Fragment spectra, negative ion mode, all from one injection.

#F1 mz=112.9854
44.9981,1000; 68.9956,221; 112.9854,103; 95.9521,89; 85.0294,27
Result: Best ion formula, uncertain: C2F3O2-. Much of the strong signal is not assigned to this ion. RT 7.4 min. CE 30.

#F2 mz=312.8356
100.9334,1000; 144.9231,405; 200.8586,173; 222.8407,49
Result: Likely inorganic or metal-containing ion. RT 7.4 min. CE 30.

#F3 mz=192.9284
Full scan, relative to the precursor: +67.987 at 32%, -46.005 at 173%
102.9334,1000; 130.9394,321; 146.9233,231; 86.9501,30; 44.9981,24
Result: Likely inorganic or metal-containing ion. RT 7.4 min. CE 30.

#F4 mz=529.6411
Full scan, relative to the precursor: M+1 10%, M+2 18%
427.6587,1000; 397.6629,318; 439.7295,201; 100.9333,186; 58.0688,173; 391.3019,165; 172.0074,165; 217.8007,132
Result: Likely inorganic or metal-containing ion. RT 7.4 min. CE 30.

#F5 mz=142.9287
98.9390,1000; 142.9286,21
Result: Likely inorganic or metal-containing ion. This scan alone may not settle the call. RT 7.4 min. CE 30.

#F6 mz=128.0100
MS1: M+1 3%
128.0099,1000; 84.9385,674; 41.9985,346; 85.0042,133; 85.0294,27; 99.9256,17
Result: Composition C3H2N3O3-; not identified further. RT 7.4 min. CE 30.

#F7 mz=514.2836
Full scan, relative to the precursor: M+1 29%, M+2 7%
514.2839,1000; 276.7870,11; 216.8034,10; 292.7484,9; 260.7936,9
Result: Best ion formula, uncertain: C26H44NO7S-. This scan alone may not settle the call. RT 7.4 min. CE 30.

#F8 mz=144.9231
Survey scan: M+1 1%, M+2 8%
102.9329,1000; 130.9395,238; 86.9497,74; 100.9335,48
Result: Likely inorganic or metal-containing ion. RT 7.4 min. CE 30.

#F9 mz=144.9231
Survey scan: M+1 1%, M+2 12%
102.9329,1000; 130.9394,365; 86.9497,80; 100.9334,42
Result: Likely inorganic or metal-containing ion. RT 7.4 min. CE 30.

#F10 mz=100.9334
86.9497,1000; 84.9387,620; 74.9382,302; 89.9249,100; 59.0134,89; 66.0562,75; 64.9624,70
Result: Likely inorganic or metal-containing ion. RT 7.4 min. CE 30.

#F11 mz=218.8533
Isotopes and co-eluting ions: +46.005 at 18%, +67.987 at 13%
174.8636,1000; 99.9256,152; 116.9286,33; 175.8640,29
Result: Likely inorganic or metal-containing ion. RT 7.4 min. CE 30.

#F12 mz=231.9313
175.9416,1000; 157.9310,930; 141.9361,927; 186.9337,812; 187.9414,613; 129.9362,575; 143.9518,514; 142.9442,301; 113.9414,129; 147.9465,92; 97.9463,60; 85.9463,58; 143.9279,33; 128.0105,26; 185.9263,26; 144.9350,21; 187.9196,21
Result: Likely inorganic or metal-containing ion. RT 7.4 min. CE 30.

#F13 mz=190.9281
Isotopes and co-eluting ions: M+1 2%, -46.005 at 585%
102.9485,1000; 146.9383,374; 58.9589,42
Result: Likely inorganic or metal-containing ion. RT 7.4 min. CE 30.

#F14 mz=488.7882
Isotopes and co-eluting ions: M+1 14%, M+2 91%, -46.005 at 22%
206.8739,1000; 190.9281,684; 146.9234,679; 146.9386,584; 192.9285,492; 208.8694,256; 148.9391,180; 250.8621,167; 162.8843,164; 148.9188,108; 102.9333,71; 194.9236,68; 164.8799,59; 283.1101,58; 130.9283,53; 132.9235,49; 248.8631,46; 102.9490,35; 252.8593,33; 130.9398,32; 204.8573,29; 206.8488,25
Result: Likely inorganic or metal-containing ion. RT 7.4 min. CE 30.

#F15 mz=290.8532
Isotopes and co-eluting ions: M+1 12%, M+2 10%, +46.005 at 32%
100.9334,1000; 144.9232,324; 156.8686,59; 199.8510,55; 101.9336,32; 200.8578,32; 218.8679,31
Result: Likely inorganic or metal-containing ion. RT 7.4 min. CE 30.

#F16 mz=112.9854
68.9956,1000 [CF3- (loss of CO2)]; 44.9981,528; 112.9854,326 [C2F3O2- precursor]; 85.0293,69; 40.0192,44; 41.9984,31; 69.0344,23
Result: Tentatively Trifluoroacetic acid, O=C(O)C(F)(F)F or a related isomer (C2HF3O2, [M-H]-). Class: Carboxylic acids and derivatives. RT 7.4 min. CE 30.
Possible structures for C2HF3O2 [M-H]- (probability): Trifluoroacetic acid, O=C(O)C(F)(F)F 0.49; something else 0.51

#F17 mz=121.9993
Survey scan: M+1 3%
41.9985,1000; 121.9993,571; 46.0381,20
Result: Best ion formula, uncertain: C4N3O2-. This scan alone may not settle the call. RT 7.4 min. CE 30.

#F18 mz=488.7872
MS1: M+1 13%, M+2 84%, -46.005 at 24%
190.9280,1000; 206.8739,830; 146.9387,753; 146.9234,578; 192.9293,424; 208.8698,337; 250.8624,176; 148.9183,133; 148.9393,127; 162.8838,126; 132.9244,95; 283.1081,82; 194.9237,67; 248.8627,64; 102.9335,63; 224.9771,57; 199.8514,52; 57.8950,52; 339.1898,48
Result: Likely inorganic or metal-containing ion. RT 7.4 min. CE 30.

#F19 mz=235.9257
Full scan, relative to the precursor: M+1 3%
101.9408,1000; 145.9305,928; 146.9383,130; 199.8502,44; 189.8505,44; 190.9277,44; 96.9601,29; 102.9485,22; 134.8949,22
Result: Likely inorganic or metal-containing ion. RT 7.4 min. CE 30.

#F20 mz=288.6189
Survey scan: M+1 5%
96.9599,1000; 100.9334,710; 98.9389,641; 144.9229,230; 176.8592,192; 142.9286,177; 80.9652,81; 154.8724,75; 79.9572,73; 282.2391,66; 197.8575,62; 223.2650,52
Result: Likely inorganic or metal-containing ion. RT 7.4 min. CE 30.

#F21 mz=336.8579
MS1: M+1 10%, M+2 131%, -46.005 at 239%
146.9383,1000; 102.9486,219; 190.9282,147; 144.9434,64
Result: Likely inorganic or metal-containing ion. RT 7.4 min. CE 30.

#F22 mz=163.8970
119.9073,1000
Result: Likely inorganic or metal-containing ion. RT 7.4 min. CE 30.

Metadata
Species: Mus musculus
Acquired on: Thermo Orbitrap Exploris 120
Study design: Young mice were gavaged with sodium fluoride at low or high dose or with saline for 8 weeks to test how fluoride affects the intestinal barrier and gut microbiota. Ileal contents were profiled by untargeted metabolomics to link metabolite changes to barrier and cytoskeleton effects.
Material: ileal contents
Extract: 80% methanol-water
Dose: 0 mg/kg
Treatment: saline control (gavage)
Time: 8 weeks
Strain: C57BL/6J
Project: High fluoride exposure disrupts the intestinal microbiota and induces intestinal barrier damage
